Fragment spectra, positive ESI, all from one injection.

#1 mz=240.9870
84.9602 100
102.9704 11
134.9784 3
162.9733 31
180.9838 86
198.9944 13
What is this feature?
Reads as inorganic or metal-containing ion. A better scan would help confirm this. (p = 0.74). Eluted at 1.7 min.

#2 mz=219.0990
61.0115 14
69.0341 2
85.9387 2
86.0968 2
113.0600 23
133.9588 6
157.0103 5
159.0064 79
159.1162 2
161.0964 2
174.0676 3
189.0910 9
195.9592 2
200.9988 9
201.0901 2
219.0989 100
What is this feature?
Ion C11H16NaO3+, likely [M+Na]+ of C11H16O3; structure open. Eluted at 1.7 min.

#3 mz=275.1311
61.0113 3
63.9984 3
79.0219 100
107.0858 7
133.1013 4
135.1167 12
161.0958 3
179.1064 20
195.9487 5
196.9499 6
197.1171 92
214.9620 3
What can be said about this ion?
Low-mass fragments fit 135.1167 C10H15+, 107.0858 C8H11+. Ranked ion formulas (unconfirmed): C13H23O4S+ 0.82. Top candidate: [M+H]+ of C13H22O4S. Eluted at 1.7 min.

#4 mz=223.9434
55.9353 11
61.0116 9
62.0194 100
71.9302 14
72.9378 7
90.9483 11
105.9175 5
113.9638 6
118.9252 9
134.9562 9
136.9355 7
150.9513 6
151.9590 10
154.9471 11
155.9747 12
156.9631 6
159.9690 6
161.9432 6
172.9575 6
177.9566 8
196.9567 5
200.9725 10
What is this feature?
Reads as inorganic or metal-containing ion. (p = 0.80). Eluted at 1.8 min.

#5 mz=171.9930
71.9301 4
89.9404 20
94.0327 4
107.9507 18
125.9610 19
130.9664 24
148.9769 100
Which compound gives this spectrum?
Reads as inorganic or metal-containing ion. (p = 0.80). Eluted at 1.8 min.

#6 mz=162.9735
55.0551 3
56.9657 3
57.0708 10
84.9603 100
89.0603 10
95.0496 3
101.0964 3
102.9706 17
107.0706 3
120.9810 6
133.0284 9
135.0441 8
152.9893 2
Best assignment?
No confident match or formula. Eluted at 1.8 min.

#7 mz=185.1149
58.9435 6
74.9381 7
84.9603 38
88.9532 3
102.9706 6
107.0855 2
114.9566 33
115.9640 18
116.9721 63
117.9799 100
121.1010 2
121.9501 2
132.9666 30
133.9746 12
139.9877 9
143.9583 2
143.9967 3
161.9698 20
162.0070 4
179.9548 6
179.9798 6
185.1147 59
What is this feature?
Reads as inorganic or metal-containing ion. (p = 0.80). Eluted at 1.8 min.

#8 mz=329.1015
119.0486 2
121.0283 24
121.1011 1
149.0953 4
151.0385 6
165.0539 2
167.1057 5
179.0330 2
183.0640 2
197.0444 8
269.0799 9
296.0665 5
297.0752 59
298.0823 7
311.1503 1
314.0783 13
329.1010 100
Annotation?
Mass differences fit CH4O to 297.0752, C2H4O2 to 269.0799. Eluted at 1.9 min.

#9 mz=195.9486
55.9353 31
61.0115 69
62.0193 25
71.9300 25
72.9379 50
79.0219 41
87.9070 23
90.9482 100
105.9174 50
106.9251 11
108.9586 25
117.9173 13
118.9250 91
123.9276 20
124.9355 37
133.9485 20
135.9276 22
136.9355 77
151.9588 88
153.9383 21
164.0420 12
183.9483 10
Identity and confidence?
Reads as inorganic or metal-containing ion. (p = 0.80). Eluted at 2.0 min.

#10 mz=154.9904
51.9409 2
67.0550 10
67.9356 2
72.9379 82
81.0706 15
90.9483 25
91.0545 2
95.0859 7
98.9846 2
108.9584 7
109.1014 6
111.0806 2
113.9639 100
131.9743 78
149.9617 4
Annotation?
Reads as inorganic or metal-containing ion. (p = 0.80). Eluted at 2.1 min.

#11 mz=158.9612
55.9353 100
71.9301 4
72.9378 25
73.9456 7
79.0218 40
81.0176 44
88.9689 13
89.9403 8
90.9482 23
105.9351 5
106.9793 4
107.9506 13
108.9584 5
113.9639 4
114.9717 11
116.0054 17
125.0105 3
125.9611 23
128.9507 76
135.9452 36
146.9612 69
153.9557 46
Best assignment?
Reads as inorganic or metal-containing ion. (p = 0.80). Eluted at 2.1 min.

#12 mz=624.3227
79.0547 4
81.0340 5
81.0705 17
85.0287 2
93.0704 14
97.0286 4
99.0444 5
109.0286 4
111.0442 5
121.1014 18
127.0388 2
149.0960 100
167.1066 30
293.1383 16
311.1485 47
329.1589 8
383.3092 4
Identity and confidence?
Low-mass fragments fit 121.1014 C9H13+, 99.0444 C5H7O2+, 93.0704 C7H9+, 81.0705 C6H9+. Ranked ion formulas (unconfirmed): C28H50NO14+ 0.72; C32H52NO7P2+ 0.15. Top candidate: [M+NH4]+ of C28H46O14. Eluted at 2.2 min.

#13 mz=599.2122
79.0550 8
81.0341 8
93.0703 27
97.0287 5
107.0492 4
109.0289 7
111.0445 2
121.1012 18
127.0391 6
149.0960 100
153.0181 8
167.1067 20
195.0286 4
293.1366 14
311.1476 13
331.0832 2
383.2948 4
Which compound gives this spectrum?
Tentative composition C31H35O12+. (p = 0.86). Eluted at 2.2 min.

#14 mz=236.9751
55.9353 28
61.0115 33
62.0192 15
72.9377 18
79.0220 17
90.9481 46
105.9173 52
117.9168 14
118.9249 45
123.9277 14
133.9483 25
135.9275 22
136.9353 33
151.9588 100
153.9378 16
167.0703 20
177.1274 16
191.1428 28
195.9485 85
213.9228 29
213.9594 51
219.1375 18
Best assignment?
Reads as inorganic or metal-containing ion. (p = 0.80). Eluted at 2.3 min.

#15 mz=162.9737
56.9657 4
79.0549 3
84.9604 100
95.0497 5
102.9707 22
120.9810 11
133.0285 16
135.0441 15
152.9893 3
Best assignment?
Reads as calcium adduct ion (CaC3H7O3S+). (p = 0.60). Eluted at 2.4 min.

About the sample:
Organism: Eucalyptus camaldulensis
Acquired on: Q Exactive
Study design: A toy ecometabolomics dataset of leaf extracts from many tropical plant species, each species sampled once or twice. It was built for a workshop on synthesising plant metabolomics with biodiversity and ecology. There is no treatment contrast.
Preparation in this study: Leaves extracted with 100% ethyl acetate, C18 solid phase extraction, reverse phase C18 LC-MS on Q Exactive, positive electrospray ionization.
Material: leaves
Extract: ethyl acetate (100%)
Method: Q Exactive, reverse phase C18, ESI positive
Dataset: sdiv ecometabolomics toydataset
Keywords: ecometabolomics
